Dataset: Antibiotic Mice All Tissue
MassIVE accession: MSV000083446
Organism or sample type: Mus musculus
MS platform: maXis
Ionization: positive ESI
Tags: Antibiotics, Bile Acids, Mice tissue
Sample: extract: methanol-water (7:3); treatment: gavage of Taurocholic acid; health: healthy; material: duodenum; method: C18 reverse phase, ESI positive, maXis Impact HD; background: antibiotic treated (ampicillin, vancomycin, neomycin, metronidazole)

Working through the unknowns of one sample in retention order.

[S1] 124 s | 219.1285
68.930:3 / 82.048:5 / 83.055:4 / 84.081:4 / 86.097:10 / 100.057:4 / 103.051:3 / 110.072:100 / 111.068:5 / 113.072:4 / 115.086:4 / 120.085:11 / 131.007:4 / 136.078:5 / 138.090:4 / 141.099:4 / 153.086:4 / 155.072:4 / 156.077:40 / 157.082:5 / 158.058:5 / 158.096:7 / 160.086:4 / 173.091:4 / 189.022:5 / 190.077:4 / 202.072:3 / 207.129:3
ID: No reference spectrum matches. No confident formula. Small ions: 86.097 C5H12N+.

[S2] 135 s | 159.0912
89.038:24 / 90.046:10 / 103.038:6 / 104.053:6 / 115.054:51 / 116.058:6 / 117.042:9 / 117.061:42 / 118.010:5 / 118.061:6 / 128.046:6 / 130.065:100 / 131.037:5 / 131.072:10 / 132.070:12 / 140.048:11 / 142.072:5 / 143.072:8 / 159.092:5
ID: Ion formula probably C10H11N2+. This spectrum alone may not be enough to confirm it. Estimated probability 0.75.
Peaks: 159.092: C10H11N2+ precursor | 130.065: C9H8N+ (CH3N lost) | 115.054: C9H7+ (CH4N2 lost) | 90.046: C7H6+• | 89.038: C7H5+ (C3H6N2 lost)

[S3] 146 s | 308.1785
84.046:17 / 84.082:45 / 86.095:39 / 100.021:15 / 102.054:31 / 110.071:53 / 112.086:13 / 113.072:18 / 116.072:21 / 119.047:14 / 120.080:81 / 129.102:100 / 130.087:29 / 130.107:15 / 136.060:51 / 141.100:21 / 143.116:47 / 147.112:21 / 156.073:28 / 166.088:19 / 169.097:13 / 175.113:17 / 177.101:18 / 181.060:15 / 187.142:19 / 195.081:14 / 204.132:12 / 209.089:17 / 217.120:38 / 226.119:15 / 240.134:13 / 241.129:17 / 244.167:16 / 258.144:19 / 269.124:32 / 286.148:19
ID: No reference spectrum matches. No confident formula. Small ions: 129.102 C6H13N2O+, 102.054 C4H8NO2+, 86.095 C5H12N+. Possible markers: 86.095 (leucine or isoleucine immonium).
